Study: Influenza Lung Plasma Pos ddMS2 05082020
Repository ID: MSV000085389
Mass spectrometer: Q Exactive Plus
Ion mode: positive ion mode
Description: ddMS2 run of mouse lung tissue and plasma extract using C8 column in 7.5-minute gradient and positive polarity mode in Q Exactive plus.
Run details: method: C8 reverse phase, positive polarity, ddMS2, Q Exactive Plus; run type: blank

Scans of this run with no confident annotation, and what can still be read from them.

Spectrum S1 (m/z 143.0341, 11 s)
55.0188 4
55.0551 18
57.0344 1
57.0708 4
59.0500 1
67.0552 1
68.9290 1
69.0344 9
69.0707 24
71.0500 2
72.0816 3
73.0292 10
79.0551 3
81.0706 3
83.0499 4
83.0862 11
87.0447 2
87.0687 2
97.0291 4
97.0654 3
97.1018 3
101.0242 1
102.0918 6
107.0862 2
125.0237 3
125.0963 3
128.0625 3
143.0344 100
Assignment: Likely formula C6H6O4 ([M+H]+, ion C6H7O4+).

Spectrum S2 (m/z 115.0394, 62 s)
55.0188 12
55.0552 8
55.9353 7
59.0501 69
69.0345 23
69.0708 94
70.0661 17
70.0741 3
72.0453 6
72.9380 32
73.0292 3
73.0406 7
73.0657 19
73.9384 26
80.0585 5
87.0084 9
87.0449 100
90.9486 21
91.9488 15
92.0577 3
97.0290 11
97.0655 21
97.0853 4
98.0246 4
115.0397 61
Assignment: Precursor loses H2O to 97.0290, CO to 87.0449, CH2O2 to 69.0345, C2H4O2 to 55.0188. Low-mass fragments fit 97.0290 C5H5O2+, 87.0449 C4H7O2+, 87.0084 C3H3O3+, 73.0406 C2H5N2O+, 69.0345 C4H5O+, 59.0501 C3H7O+, 55.0552 C4H7+, 55.0188 C3H3O+. No formula scored well. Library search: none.

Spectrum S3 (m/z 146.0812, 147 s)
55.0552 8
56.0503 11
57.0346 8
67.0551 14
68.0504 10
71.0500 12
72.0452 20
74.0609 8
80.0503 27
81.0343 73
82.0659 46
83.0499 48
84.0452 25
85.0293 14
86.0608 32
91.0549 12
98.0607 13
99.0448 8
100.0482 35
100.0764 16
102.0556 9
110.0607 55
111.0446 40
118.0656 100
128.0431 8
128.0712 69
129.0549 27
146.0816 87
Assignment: Ion formula C6H12NO3+; adduct and structure open.
Fragment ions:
55.0552 = C4H7+ loss of C2H5NO3
56.0503 = C3H6N+ loss of C3H6O3
57.0346 = C3H5O+ loss of C3H7NO2
67.0551 = C5H7+ loss of CH5NO3
68.0504 = C4H6N+ loss of C2H6O3
71.0500 = C4H7O+ loss of C2H5NO2
72.0452 = C3H6NO+ loss of C3H6O2
74.0609 = C3H8NO+ loss of C3H4O2
80.0503 = C5H6N+ loss of CH6O3
81.0343 = C5H5O+ loss of CH7NO2
82.0659 = C5H8N+ loss of CH2O2 + H2O
83.0499 = C5H7O+ loss of CH5NO2
84.0452 = C4H6NO+ loss of C2H6O2
85.0293 = C4H5O2+ loss of C2H7NO
86.0608 = C4H8NO+ loss of C2H4O2
98.0607 = C5H8NO+ loss of CH4O2
99.0448 = C5H7O2+ loss of CH5NO
100.0764 = C5H10NO+ loss of CH2O2
110.0607 = C6H8NO+ loss of 2 H2O
111.0446 = C6H7O2+ loss of H2O + NH3
128.0712 = C6H10NO2+ loss of H2O
129.0549 = C6H9O3+ loss of NH3
146.0816 = C6H12NO3+ (precursor)

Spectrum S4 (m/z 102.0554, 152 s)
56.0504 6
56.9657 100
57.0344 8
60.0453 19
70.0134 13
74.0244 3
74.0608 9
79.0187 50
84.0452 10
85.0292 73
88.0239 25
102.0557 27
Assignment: Ion formula probably C4H8NO2+. Some main peaks are unassigned, so the spectrum may be mixed.

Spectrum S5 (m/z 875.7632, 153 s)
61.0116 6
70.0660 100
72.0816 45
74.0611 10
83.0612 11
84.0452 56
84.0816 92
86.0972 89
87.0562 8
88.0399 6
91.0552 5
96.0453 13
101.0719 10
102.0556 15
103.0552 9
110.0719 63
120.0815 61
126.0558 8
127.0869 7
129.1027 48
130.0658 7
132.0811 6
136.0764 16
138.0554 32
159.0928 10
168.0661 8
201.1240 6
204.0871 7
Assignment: Low-mass fragments fit 159.0928 C10H11N2+, 136.0764 C8H10NO+, 132.0811 C9H10N+, 130.0658 C9H8N+, 126.0558 C6H8NO2+, 120.0815 C8H10N+, 110.0719 C5H8N3+, 103.0552 C8H7+, 102.0556 C4H8NO2+, 101.0719 C4H9N2O+, 96.0453 C5H6NO+, 91.0552 C7H7+, 88.0399 C3H6NO2+, 87.0562 C3H7N2O+, 86.0972 C5H12N+, 84.0816 C5H10N+, 84.0452 C4H6NO+, 83.0612 C4H7N2+, 74.0611 C3H8NO+, 72.0816 C4H10N+, 70.0660 C4H8N+. Commonly read as 136.0764 (tyrosine immonium), 120.0815 (phenylalanine immonium), 110.0719 (histidine immonium), though other structures fit. No formula scored well. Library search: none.

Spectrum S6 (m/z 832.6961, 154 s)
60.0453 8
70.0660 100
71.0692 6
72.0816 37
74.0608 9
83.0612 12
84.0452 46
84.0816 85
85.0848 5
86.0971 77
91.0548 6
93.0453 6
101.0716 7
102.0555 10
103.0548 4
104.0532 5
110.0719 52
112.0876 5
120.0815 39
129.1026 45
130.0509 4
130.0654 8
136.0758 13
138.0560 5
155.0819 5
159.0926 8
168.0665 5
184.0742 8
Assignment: Low-mass fragments fit 159.0926 C10H11N2+, 130.0654 C9H8N+, 120.0815 C8H10N+, 110.0719 C5H8N3+, 102.0555 C4H8NO2+, 101.0716 C4H9N2O+, 93.0453 C5H5N2+, 91.0548 C7H7+, 86.0971 C5H12N+, 84.0816 C5H10N+, 84.0452 C4H6NO+, 83.0612 C4H7N2+, 74.0608 C3H8NO+, 72.0816 C4H10N+, 70.0660 C4H8N+, 60.0453 C2H6NO+. Commonly read as 120.0815 (phenylalanine immonium), 110.0719 (histidine immonium), 84.0816 (lysine or pipecolate immonium), though other structures fit. No formula scored well. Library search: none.

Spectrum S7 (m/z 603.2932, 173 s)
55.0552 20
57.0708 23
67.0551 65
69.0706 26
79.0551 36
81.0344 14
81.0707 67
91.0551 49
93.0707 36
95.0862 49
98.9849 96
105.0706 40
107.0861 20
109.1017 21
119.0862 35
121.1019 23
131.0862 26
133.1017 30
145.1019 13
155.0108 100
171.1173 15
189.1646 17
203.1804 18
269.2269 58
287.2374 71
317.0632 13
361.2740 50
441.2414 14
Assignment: Ion formula probably C29H48O11P+.
Fragment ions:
55.0552 = C4H7+
57.0708 = C4H9+
67.0551 = C5H7+
69.0706 = C5H9+
79.0551 = C6H7+
81.0344 = C5H5O+
81.0707 = C6H9+
91.0551 = C7H7+
93.0707 = C7H9+
95.0862 = C7H11+
98.9849 = H4O4P+
105.0706 = C8H9+
107.0861 = C8H11+
109.1017 = C8H13+
119.0862 = C9H11+
121.1019 = C9H13+
131.0862 = C10H11+
133.1017 = C10H13+
145.1019 = C11H13+
155.0108 = C3H8O5P+
171.1173 = C13H15+
189.1646 = C14H21+
203.1804 = C15H23+
269.2269 = C20H29+
441.2414 = C23H38O6P+

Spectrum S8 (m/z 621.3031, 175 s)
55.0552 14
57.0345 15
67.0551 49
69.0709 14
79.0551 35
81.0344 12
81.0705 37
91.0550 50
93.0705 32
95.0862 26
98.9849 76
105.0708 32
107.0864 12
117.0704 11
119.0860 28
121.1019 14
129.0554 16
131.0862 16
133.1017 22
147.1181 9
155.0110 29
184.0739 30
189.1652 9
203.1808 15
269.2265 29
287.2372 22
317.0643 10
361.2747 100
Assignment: A weak lead: LPI 20:4, C29H49O12P, [M+H]+.
Fragment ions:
55.0552 = C4H7+
57.0345 = C3H5O+
67.0551 = C5H7+
69.0709 = C5H9+
79.0551 = C6H7+
81.0344 = C5H5O+
81.0705 = C6H9+
91.0550 = C7H7+
93.0705 = C7H9+
95.0862 = C7H11+
98.9849 = H4O4P+
105.0708 = C8H9+
107.0864 = C8H11+
117.0704 = C9H9+
119.0860 = C9H11+
121.1019 = C9H13+
129.0554 = C6H9O3+
131.0862 = C10H11+
133.1017 = C10H13+
147.1181 = C11H15+
155.0110 = C3H8O5P+
184.0739 = C9H12O4+•
189.1652 = C14H21+
203.1808 = C15H23+
317.0643 = C9H18O10P+
361.2747 = C23H37O3+

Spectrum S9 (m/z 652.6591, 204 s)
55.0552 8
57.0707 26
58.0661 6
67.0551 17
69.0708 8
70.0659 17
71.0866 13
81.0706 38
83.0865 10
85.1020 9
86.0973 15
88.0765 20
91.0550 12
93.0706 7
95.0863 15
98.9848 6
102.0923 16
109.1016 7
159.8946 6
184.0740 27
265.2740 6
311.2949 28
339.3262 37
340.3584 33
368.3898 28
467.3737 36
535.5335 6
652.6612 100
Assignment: Low-mass fragments fit 109.1016 C8H13+, 102.0923 C5H12NO+, 95.0863 C7H11+, 93.0706 C7H9+, 91.0550 C7H7+, 88.0765 C4H10NO+, 86.0973 C5H12N+, 85.1020 C6H13+, 83.0865 C6H11+, 81.0706 C6H9+, 71.0866 C5H11+, 70.0659 C4H8N+, 69.0708 C5H9+, 67.0551 C5H7+, 58.0661 C3H8N+, 57.0707 C4H9+, 55.0552 C4H7+. Commonly read as 91.0550 (benzyl or tropylium), 70.0659 (proline immonium), though other structures fit. No formula scored well. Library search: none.

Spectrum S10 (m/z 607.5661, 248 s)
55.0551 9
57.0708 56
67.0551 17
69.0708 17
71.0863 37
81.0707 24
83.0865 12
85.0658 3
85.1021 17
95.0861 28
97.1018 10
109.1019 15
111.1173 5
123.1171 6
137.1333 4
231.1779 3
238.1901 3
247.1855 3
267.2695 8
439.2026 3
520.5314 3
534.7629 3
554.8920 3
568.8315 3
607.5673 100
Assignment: Likely formula C39H76O5 ([M+H-H2O]+, ion C39H75O4+).
Fragment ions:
55.0551 = C4H7+
57.0708 = C4H9+
67.0551 = C5H7+
69.0708 = C5H9+
71.0863 = C5H11+
81.0707 = C6H9+
83.0865 = C6H11+
85.0658 = C5H9O+
85.1021 = C6H13+
95.0861 = C7H11+
97.1018 = C7H13+
109.1019 = C8H13+
111.1173 = C8H15+
123.1171 = C9H15+
137.1333 = C10H17+
267.2695 = C18H35O+
607.5673 = C39H75O4+ (precursor)

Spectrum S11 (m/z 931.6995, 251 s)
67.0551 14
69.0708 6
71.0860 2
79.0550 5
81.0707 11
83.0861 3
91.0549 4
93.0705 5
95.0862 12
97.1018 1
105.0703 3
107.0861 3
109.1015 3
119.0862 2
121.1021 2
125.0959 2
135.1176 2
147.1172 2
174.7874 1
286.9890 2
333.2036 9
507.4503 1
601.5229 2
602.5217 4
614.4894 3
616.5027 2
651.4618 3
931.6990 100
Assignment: Low-mass fragments fit 147.1172 C11H15+, 135.1176 C10H15+, 121.1021 C9H13+, 119.0862 C9H11+, 109.1015 C8H13+, 107.0861 C8H11+, 105.0703 C8H9+, 97.1018 C7H13+, 95.0862 C7H11+, 93.0705 C7H9+, 91.0549 C7H7+, 83.0861 C6H11+, 81.0707 C6H9+, 79.0550 C6H7+, 71.0860 C5H11+, 69.0708 C5H9+, 67.0551 C5H7+. Commonly read as 91.0549 (benzyl or tropylium), though other structures fit. No formula scored well. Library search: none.

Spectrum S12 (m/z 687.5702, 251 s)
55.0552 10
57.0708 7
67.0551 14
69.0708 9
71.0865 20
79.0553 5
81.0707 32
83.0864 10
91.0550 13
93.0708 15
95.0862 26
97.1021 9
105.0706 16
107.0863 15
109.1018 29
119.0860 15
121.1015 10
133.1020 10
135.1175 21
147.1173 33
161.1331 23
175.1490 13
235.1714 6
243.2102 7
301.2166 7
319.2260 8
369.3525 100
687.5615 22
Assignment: A weak lead: CE 20:5;O, C47H74O3, [M+H]+.
Fragment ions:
55.0552 = C4H7+
57.0708 = C4H9+
67.0551 = C5H7+
69.0708 = C5H9+
71.0865 = C5H11+
79.0553 = C6H7+
81.0707 = C6H9+
83.0864 = C6H11+
91.0550 = C7H7+
93.0708 = C7H9+
95.0862 = C7H11+
97.1021 = C7H13+
105.0706 = C8H9+
107.0863 = C8H11+
109.1018 = C8H13+
119.0860 = C9H11+
121.1015 = C9H13+
133.1020 = C10H13+
135.1175 = C10H15+
147.1173 = C11H15+
161.1331 = C12H17+
175.1490 = C13H19+
235.1714 = C15H23O2+
369.3525 = C27H45+

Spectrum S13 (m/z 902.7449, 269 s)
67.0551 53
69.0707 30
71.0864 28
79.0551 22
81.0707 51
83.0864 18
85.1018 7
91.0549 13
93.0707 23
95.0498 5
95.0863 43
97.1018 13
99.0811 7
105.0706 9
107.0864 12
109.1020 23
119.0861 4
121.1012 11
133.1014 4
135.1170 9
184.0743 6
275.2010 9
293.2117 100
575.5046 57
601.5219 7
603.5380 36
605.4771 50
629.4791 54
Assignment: Ion formula probably C55H100NO8+.
Fragment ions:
67.0551 = C5H7+
69.0707 = C5H9+
71.0864 = C5H11+
79.0551 = C6H7+
81.0707 = C6H9+
83.0864 = C6H11+
85.1018 = C6H13+
91.0549 = C7H7+
93.0707 = C7H9+
95.0498 = C6H7O+
95.0863 = C7H11+
97.1018 = C7H13+
99.0811 = C6H11O+
105.0706 = C8H9+
107.0864 = C8H11+
109.1020 = C8H13+
119.0861 = C9H11+
121.1012 = C9H13+
133.1014 = C10H13+
135.1170 = C10H15+
293.2117 = C18H29O3+
575.5046 = C37H67O4+
601.5219 = C39H69O4+
603.5380 = C39H71O4+
629.4791 = C39H65O6+

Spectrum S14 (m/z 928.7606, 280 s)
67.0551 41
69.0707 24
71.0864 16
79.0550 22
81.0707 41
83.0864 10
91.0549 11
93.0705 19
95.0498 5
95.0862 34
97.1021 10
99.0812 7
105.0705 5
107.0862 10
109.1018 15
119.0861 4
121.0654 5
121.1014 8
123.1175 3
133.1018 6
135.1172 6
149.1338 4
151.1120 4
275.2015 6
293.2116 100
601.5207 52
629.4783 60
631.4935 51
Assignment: Ion formula probably C57H102NO8+.
Fragment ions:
67.0551 = C5H7+
69.0707 = C5H9+
71.0864 = C5H11+
79.0550 = C6H7+
81.0707 = C6H9+
83.0864 = C6H11+
91.0549 = C7H7+
93.0705 = C7H9+
95.0498 = C6H7O+
95.0862 = C7H11+
97.1021 = C7H13+
99.0812 = C6H11O+
105.0705 = C8H9+
107.0862 = C8H11+
109.1018 = C8H13+
121.0654 = C8H9O+
121.1014 = C9H13+
133.1018 = C10H13+
135.1172 = C10H15+
275.2015 = C18H27O2+
601.5207 = C39H69O4+

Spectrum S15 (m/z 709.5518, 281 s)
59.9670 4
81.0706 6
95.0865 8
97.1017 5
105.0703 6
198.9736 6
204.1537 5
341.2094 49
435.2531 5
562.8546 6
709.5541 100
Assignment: Low-mass fragments fit 105.0703 C8H9+, 97.1017 C7H13+, 95.0865 C7H11+, 81.0706 C6H9+. No formula scored well. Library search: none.

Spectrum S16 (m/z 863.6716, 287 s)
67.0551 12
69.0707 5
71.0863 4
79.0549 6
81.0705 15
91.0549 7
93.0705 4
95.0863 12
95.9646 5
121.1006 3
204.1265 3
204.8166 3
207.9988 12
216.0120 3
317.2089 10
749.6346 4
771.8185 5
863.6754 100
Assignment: Low-mass fragments fit 95.0863 C7H11+, 93.0705 C7H9+, 91.0549 C7H7+, 81.0705 C6H9+, 79.0549 C6H7+, 71.0863 C5H11+, 69.0707 C5H9+, 67.0551 C5H7+. Commonly read as 91.0549 (benzyl or tropylium), though other structures fit. No formula scored well. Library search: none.

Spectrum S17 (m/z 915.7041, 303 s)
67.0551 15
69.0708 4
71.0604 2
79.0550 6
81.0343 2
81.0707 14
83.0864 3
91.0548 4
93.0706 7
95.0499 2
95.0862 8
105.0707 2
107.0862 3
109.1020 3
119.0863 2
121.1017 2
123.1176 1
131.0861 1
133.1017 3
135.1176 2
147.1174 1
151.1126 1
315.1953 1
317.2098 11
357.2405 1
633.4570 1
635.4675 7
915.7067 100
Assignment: Likely formula C57H96O7 ([M+Na]+, ion C57H96NaO7+).
Fragment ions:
67.0551 = C5H7+
69.0708 = C5H9+
79.0550 = C6H7+
81.0343 = C5H5O+
81.0707 = C6H9+
83.0864 = C6H11+
91.0548 = C7H7+
93.0706 = C7H9+
95.0499 = C6H7O+
95.0862 = C7H11+
105.0707 = C8H9+
107.0862 = C8H11+
109.1020 = C8H13+
119.0863 = C9H11+
121.1017 = C9H13+
123.1176 = C9H15+
131.0861 = C10H11+
133.1017 = C10H13+
135.1176 = C10H15+
147.1174 = C11H15+
151.1126 = C10H15O+
315.1953 = C18H28NaO3+
317.2098 = C18H30NaO3+
633.4570 = C41H61O5+
635.4675 = C39H64NaO5+
915.7067 = C57H96NaO7+ (precursor)

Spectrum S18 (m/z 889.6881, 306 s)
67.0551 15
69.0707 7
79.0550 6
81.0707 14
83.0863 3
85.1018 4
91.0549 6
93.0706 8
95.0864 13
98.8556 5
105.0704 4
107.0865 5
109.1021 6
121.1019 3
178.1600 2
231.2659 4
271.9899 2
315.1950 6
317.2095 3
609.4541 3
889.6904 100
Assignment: Low-mass fragments fit 121.1019 C9H13+, 109.1021 C8H13+, 107.0865 C8H11+, 105.0704 C8H9+, 95.0864 C7H11+, 93.0706 C7H9+, 91.0549 C7H7+, 85.1018 C6H13+, 83.0863 C6H11+, 81.0707 C6H9+, 79.0550 C6H7+, 69.0707 C5H9+, 67.0551 C5H7+. Commonly read as 91.0549 (benzyl or tropylium), though other structures fit. No formula scored well. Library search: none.

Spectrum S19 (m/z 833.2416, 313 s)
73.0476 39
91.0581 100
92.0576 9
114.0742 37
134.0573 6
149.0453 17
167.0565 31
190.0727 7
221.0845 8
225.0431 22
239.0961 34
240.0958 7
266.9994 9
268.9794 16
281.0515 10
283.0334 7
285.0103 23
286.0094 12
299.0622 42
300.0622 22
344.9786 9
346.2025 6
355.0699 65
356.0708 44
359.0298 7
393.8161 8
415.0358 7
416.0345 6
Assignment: Low-mass fragments fit 149.0453 C5H9O5+. No formula scored well. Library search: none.
